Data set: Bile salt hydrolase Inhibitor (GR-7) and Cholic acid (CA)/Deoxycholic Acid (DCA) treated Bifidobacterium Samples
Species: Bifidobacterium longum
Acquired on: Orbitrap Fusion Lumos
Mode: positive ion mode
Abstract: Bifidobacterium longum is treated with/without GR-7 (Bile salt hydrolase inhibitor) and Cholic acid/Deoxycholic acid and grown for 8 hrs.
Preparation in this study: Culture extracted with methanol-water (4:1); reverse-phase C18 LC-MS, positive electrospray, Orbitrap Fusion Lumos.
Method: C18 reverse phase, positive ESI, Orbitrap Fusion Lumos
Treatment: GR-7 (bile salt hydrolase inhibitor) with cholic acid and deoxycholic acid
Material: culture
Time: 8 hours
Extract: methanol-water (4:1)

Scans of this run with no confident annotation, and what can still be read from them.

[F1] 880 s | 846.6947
748.7161;0.235 [C48H94NO4+ (H3PO4 lost)] / 661.6124;0.209 [C43H81O4+] / 601.5165;0.105 / 586.4587;0.042 [C33H65NO5P+] /
575.5038;0.380 / 573.4877;0.247 / 549.4877;0.325 [C35H65O4+] / 547.4718;0.202 /
538.5198;0.107 [C34H68NO3+] / 524.5035;0.329 [C33H66NO3+] / 520.5090;0.288 [C34H66NO2+] / 506.4929;1.000 [C33H64NO2+] /
488.4835;0.046 [C33H62NO+] / 411.0718;0.042 / 397.3667;0.046 [C25H49O3+] / 372.7057;0.040 /
362.2378;0.041 / 313.7964;0.041 / 282.0707;0.047 / 269.9186;0.042 /
258.9320;0.036 / 176.9908;0.032 / 176.8926;0.035 / 174.8106;0.038 /
174.8019;0.034 / 168.0330;0.040 / 160.9102;0.034 / 137.9134;0.033 /
131.1286;0.026 / 109.1012;0.030 / 97.1011;0.024 / 95.0855;0.053 [C7H11+] /
93.0697;0.029
Result: Ion formula probably C48H97NO8P+. (p = 0.72)

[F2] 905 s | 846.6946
748.7184;0.122 [C48H94NO4+ (H3PO4 lost)] / 661.6135;0.190 [C43H81O4+] / 639.4528;0.025 / 622.4798;0.042 [C33H69NO7P+] /
604.4706;0.035 / 601.5198;0.095 / 575.5045;0.358 / 573.4884;0.215 /
549.4880;0.253 [C35H65O4+] / 547.4726;0.188 / 538.5194;0.083 [C34H68NO3+] / 524.5039;0.268 [C33H66NO3+] /
520.5090;0.232 [C34H66NO2+] / 506.4934;1.000 [C33H64NO2+] / 506.4506;0.035 / 488.4821;0.058 [C33H62NO+] /
401.7332;0.025 / 371.2003;0.025 / 350.9514;0.025 / 250.2207;0.025 /
219.7901;0.024 / 212.8237;0.022 / 210.8326;0.021 / 194.0982;0.020 /
153.0936;0.021 / 150.0076;0.020 / 141.0671;0.020 / 135.1166;0.019 /
123.1168;0.025 / 116.0196;0.015 / 116.0075;0.019 / 109.1013;0.022 /
97.1011;0.014 / 95.0854;0.053 [C7H11+] / 93.0698;0.021
Result: Ion formula probably C48H97NO8P+. (p = 0.72)

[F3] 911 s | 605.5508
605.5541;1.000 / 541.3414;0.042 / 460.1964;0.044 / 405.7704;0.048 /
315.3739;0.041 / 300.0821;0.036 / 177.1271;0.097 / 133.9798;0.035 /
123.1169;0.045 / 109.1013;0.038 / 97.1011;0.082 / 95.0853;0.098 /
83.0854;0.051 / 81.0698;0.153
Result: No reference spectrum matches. Tentative formulas, best first: C39H73O4+ (score 0.62, explains 61%). The first would be C39H72O4 as [M+H]+. Under C39H73O4+: main product ions: 177.1271 C12H17O+, 123.1169 C9H15+, 109.1013 C8H13+, 97.1011 C7H13+, 95.0853 C7H11+, 83.0854 C6H11+, 81.0698 C6H9+.

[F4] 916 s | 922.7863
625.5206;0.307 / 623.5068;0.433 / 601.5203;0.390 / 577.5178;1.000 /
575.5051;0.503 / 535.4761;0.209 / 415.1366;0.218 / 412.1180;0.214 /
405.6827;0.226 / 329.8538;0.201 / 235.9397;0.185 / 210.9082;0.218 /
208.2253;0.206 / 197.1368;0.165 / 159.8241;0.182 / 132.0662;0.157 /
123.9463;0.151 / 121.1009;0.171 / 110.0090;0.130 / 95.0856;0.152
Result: Ion formula C59H104NO6+; adduct and structure open.

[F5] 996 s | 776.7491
776.7506;0.047 [C50H98NO4+ (precursor)] / 565.5544;0.019 / 534.5253;1.000 [C35H68NO2+] / 516.5144;0.024 /
433.3841;0.018 / 351.3892;0.017 / 189.0670;0.014 / 137.9865;0.014 /
98.0888;0.010
Result: Ion formula probably C50H98NO4+. (p = 0.55)

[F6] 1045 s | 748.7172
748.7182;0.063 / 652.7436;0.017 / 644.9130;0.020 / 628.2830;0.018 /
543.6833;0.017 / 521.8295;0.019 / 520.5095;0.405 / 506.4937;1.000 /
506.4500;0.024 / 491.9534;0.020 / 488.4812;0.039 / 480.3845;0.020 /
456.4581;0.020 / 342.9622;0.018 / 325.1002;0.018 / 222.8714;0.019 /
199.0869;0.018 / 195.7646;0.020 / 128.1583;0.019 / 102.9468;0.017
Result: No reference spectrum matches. Tentative formulas, best first: C48H94NO4+ (score 0.87, explains 49%). Under C48H94NO4+: fragment formulas: 520.5095 C34H66NO2+, 506.4937 C33H64NO2+.

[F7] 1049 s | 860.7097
762.7328;0.159 [C49H96NO4+ (H3PO4 lost)] / 675.6263;0.033 / 636.4957;0.022 / 618.4846;0.026 /
600.4748;0.035 / 552.5350;0.041 [C35H70NO3+] / 538.5193;0.347 [C34H68NO3+] / 534.5245;0.155 [C35H68NO2+] /
520.5417;0.013 / 520.5086;1.000 [C34H66NO2+] / 502.4973;0.038 / 326.3053;0.014 /
266.2838;0.013 / 252.2694;0.012 / 95.0854;0.014
Result: Ion formula probably C49H99NO8P+. (p = 0.83)

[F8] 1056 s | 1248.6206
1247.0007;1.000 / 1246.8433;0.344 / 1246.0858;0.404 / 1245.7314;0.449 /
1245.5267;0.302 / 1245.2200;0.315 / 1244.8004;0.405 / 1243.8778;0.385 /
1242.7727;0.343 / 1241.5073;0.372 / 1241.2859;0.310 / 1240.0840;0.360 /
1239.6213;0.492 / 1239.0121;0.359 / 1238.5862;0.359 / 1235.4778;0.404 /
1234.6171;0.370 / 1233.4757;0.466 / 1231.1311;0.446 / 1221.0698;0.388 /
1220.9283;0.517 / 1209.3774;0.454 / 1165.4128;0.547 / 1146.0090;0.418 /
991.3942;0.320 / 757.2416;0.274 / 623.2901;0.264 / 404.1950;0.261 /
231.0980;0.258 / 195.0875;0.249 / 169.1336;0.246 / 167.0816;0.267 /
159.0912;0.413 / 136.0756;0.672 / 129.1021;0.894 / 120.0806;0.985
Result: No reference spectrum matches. No confident formula. Small ions: 169.1336 C9H17N2O+, 167.0816 C8H11N2O2+, 159.0912 C10H11N2+, 136.0756 C8H10NO+, 129.1021 C6H13N2O+, 120.0806 C8H10N+. Often a marker: 159.0912 (tryptophan immonium), 136.0756 (tyrosine immonium), 120.0806 (phenylalanine immonium); isomers are possible.

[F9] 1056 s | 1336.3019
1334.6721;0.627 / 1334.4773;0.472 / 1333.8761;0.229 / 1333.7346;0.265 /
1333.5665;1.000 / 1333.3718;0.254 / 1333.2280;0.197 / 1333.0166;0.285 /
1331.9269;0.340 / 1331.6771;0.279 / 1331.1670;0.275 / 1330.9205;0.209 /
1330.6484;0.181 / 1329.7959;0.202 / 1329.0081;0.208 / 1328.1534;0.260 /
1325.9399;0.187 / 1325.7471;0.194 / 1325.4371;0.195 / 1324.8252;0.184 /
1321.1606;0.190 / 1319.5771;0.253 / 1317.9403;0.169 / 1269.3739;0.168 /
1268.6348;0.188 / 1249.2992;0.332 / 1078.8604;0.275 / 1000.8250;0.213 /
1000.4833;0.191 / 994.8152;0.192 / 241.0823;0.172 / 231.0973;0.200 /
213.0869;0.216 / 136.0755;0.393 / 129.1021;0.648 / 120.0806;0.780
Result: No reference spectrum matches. No confident formula. Small ions: 136.0755 C8H10NO+, 129.1021 C6H13N2O+, 120.0806 C8H10N+. Often a marker: 136.0755 (tyrosine immonium), 120.0806 (phenylalanine immonium); isomers are possible.

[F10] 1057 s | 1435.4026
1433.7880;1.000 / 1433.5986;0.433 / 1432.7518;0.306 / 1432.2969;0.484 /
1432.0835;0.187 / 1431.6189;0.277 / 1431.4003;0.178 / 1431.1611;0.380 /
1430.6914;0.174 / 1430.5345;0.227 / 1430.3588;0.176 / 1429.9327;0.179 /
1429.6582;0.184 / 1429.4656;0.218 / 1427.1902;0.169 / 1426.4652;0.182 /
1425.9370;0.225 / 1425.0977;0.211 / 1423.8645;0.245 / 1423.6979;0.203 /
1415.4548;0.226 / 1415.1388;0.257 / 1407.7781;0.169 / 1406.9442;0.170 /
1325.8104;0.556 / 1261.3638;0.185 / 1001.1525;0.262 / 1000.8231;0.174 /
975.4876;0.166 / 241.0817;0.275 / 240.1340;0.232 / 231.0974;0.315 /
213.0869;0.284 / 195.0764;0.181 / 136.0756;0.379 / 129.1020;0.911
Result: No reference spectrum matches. No confident formula. Small ions: 136.0756 C8H10NO+, 129.1020 C6H13N2O+. Often a marker: 136.0756 (tyrosine immonium); isomers are possible.

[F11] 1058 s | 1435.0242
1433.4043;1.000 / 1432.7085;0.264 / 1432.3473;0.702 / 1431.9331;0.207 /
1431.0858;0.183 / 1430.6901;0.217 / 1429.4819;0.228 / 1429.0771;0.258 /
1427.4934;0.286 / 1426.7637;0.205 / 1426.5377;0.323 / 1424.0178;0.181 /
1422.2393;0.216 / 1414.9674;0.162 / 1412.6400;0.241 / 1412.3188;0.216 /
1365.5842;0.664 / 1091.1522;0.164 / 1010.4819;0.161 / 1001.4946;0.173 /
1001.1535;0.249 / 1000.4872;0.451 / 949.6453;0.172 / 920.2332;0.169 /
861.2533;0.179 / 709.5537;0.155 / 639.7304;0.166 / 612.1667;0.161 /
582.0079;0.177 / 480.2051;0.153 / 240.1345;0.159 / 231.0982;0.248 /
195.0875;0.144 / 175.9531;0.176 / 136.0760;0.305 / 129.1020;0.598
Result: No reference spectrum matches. No confident formula. Small ions: 136.0760 C8H10NO+, 129.1020 C6H13N2O+. Often a marker: 136.0760 (tyrosine immonium); isomers are possible.

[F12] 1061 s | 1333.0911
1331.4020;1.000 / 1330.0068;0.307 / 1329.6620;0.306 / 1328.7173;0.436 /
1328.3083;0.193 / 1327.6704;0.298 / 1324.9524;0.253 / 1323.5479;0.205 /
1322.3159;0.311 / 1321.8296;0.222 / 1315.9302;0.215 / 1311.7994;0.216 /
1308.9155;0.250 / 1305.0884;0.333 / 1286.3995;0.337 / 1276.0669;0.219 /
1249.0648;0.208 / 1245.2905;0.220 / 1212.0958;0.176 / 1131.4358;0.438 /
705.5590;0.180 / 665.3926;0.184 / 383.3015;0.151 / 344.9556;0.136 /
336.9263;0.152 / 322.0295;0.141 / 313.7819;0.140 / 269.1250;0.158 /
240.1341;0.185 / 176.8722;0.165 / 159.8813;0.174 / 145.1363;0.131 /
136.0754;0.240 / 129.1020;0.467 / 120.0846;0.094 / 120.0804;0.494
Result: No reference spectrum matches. No confident formula. Small ions: 136.0754 C8H10NO+, 129.1020 C6H13N2O+, 120.0804 C8H10N+. Often a marker: 136.0754 (tyrosine immonium), 120.0804 (phenylalanine immonium); isomers are possible.

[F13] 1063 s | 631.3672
631.3669;1.000 [C29H47N10O6+ (precursor)] / 613.3563;0.635 [C29H45N10O5+ (H2O lost)] / 494.3082;0.087 [C23H40N7O5+] / 476.2970;0.094 [C23H38N7O4+] /
458.2896;0.100 / 397.2554;0.087 [C18H33N6O4+] / 330.1922;0.392 [C17H24N5O2+] / 302.1972;0.067 [C16H24N5O+] /
284.1720;0.065 [C12H22N5O3+] / 235.1189;0.127 [C11H15N4O2+] / 203.7762;0.055 / 183.1489;0.068 [C10H19N2O+] /
178.2102;0.059 / 156.0767;0.238 [C6H10N3O2+] / 129.1020;0.164 [C6H13N2O+] / 115.9501;0.053 /
110.0713;0.215 [C5H8N3+] / 84.0805;0.058 [C5H10N+] / 80.9734;0.057
Result: C29H47N10O6+; most likely C29H46N10O6 as [M+H]+. No structure assigned. Class: Polypeptides. (p = 0.85).
Possible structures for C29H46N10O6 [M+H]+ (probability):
CC(C)CC(NC(=O)C1CCCN1C(=O)C(N)Cc1cnc[nH]1)C(=O)NC(CCCCN)C(=O)NC(Cc1cnc[nH]1)C(=O)O (in silico) (0.07)
CCC(C)C(NC(=O)C1CCCN1C(=O)C(N)Cc1cnc[nH]1)C(=O)NC(CCCCN)C(=O)NC(Cc1cnc[nH]1)C(=O)O (in silico) (0.03)
not listed (0.90)

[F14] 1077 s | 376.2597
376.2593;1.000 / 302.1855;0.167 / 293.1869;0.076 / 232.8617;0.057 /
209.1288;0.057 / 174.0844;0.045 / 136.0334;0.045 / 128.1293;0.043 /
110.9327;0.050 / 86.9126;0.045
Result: Ion formula probably C21H34N3O3+. This scan alone may not settle the call.
